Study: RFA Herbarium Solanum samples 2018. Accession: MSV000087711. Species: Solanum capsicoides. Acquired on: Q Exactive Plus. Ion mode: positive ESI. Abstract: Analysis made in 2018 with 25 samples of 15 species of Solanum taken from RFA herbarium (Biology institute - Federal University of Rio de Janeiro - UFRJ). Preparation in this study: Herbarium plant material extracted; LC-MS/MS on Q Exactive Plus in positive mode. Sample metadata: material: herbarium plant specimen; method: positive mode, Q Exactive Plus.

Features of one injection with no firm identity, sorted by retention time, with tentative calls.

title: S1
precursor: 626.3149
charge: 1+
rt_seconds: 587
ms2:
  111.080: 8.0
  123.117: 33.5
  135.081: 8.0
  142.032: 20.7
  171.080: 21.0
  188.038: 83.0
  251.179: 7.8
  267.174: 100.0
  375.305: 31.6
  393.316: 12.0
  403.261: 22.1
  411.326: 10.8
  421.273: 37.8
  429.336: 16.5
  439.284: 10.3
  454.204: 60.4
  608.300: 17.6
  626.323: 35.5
Small ions: 135.081 C9H11O+, 123.117 C9H15+, 111.080 C7H11O+. Formula: undetermined. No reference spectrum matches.

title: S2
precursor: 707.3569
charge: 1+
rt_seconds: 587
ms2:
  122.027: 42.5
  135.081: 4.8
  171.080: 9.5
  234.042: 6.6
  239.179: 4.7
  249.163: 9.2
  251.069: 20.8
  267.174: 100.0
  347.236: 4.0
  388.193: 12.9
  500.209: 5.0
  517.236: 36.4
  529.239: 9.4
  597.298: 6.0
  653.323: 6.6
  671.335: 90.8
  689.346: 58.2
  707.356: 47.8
Precursor loses H2O to 689.346, 2 H2O to 671.335. Formula: undetermined. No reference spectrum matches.

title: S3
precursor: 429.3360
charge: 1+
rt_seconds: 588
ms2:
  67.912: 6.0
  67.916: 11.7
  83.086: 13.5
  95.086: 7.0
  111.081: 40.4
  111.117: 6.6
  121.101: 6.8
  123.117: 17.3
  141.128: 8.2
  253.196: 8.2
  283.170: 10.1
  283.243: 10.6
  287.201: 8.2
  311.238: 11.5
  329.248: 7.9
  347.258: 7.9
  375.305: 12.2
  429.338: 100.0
Precursor loses 3 H2O to 375.305. Fragment formulas: 375.305 C28H39+, 287.201 C19H27O2+, 141.128 C9H17O+, 123.117 C9H15+, 111.081 C7H11O+, 83.086 C6H11+. C28H45O3+; most likely C28H44O3 as [M+H]+. No structure assigned. Class: Steroids and steroid derivatives. Estimated probability 0.84.

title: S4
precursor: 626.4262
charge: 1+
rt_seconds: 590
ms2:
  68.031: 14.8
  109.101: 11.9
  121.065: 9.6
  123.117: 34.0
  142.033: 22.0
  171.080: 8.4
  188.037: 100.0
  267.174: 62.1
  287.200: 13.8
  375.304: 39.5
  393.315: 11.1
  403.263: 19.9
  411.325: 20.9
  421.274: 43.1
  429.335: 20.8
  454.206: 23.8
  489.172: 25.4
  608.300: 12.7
Small ions: 123.117 C9H15+, 121.065 C8H9O+, 109.101 C8H13+. Formula: undetermined. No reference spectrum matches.

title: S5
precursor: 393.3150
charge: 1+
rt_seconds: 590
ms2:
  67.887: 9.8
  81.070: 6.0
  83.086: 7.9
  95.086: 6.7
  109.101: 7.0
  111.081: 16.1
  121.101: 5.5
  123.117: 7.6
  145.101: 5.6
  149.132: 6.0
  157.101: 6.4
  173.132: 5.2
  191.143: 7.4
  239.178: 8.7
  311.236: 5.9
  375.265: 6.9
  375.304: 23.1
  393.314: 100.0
Precursor loses H2O to 375.304. Tentative composition C28H41O+. Estimated probability 0.83.
Possible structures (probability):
C=C(C=CC(C)C1CCC2C3=CC=C4CCCCC4(C)C3CCC21C)C(C)C=O as [M+H]+: 21%
C=C1CCC(O)CC1=CC=C1CCCC2(C)C1CCC2C(C)C=CC(C)(O)C(C)(C)O as [M+H-2H2O]+: 8%
24-methylcholesta-4,7,22,25-tetraene-3-one, C=C(C)C(C)C=CC(C)C1CCC2C3=CCC4=CC(=O)CCC4(C)C3CCC21C as [M+H]+: 6%
none of these: 65%

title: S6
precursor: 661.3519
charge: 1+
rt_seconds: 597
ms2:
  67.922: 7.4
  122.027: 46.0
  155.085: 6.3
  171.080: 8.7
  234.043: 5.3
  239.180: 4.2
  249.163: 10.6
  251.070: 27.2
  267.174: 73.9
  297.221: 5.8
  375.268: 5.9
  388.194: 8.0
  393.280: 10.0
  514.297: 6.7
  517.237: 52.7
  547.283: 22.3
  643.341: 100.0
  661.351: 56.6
Precursor loses H2O to 643.341. Small ions: 155.085 C12H11+. Formula: undetermined. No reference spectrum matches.

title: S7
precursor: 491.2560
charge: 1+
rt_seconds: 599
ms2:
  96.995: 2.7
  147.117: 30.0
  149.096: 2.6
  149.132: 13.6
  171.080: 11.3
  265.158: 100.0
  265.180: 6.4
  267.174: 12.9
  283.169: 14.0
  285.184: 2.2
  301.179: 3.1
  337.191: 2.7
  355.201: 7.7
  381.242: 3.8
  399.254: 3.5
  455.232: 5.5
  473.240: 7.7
Small ions: 149.132 C11H17+, 147.117 C11H15+. Formula: undetermined. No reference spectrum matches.

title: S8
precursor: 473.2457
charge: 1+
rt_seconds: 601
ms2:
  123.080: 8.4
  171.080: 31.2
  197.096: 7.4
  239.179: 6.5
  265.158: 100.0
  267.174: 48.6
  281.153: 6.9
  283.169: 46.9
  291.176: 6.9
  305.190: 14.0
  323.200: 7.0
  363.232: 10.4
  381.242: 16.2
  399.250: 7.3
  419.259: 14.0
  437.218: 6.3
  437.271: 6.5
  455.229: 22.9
Small ions: 123.080 C8H11O+. Formula: undetermined. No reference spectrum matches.

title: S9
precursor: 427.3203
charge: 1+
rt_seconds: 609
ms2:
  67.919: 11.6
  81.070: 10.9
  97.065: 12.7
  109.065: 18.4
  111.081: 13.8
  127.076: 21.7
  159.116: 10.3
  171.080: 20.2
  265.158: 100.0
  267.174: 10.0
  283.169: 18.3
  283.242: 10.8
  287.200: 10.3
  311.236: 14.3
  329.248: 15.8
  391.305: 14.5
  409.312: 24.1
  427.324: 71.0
Small ions: 127.076 C7H11O2+, 111.081 C7H11O+, 109.065 C7H9O+, 97.065 C6H9O+, 81.070 C6H9+. Formula candidates: C28H43O3+, score 0.95. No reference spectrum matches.

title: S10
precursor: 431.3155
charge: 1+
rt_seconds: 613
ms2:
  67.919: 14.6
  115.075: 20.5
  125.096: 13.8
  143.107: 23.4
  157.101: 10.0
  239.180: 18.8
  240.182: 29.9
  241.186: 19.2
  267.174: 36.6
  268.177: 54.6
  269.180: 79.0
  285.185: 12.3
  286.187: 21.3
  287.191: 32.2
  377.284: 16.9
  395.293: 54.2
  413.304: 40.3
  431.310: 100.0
Precursor loses 3 H2O to 377.284. Small ions: 157.101 C12H13+, 143.107 C8H15O2+, 125.096 C8H13O+, 115.075 C6H11O2+. Formula: undetermined. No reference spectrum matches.

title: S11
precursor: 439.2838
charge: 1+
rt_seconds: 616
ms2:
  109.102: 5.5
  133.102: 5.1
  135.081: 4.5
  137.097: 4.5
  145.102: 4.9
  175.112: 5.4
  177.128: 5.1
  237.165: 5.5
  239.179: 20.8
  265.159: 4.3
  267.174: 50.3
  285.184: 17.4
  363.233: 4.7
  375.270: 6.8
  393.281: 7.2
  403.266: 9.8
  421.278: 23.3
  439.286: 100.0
Fragments: 285.184 C19H25O2+, 267.174 C19H23O+, 239.179 C18H23+, 175.112 C12H15O+, 133.102 C10H13+, 109.102 C8H13+. C28H39O4+; most likely C28H38O4 as [M+H]+. No structure assigned. Class: Steroids and steroid derivatives. Estimated probability 0.74.
Possible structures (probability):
CC1=C(C)C(=O)OC(C(C)C2CCC3C4CC5OC56CC=CC(=O)C6(C)C4CCC23C)C1 as [M+H]+ (in silico): 11%
CC1=C(C)C(=O)OC(C(C)C2CCC3C4CC5OC56C(O)CCC(=O)C6(C)C4CCC23C)C1 as [M+H-H2O]+: 5%
none of these: 84%

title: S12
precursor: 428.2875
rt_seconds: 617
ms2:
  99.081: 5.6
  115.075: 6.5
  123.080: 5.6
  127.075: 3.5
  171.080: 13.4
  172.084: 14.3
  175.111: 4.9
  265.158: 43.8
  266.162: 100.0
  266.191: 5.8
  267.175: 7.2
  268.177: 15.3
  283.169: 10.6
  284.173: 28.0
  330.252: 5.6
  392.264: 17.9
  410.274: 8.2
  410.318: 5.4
Composition C27H39O4+; not identified further. The selected precursor is its M+1 isotope peak.

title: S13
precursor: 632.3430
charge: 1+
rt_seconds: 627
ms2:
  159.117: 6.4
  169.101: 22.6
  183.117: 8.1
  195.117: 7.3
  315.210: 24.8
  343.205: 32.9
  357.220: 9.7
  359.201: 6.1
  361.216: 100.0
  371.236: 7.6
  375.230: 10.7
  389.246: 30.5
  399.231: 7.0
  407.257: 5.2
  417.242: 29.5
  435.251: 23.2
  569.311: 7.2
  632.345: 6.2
Tentative composition C34H50NO10+. Estimated probability 0.80.

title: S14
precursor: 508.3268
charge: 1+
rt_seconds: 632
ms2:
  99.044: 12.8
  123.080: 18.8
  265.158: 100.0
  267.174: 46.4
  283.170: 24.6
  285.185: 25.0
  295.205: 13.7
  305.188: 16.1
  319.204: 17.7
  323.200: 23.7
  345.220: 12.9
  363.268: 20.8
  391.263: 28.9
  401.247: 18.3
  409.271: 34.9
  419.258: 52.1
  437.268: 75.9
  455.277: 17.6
C28H46NO7+; most likely C28H42O7 as [M+NH4]+. No structure assigned. Estimated probability 0.76.
Possible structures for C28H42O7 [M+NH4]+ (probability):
CC(C1CC(C)(O)C(C)(O)C(O)O1)C1CCC2C3C4OC4C4(O)CC=CC(=O)C4(C)C3CCC12C: 19%
CC1=C(C)C(=O)OC(C(C)C2C(O)CC3C4C5OC5C5(O)CC(O)CC(O)C5(C)C4CCC32C)C1: 15%
none of these: 66%

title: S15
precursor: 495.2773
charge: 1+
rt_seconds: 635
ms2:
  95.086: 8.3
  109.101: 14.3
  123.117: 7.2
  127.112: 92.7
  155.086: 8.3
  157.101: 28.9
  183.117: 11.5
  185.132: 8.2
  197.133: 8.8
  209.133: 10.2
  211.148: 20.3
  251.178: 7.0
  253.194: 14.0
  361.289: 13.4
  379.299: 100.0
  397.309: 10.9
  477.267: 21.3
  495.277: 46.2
Precursor loses H2O to 477.267. Tentative composition C27H43O6S+. Estimated probability 0.51.
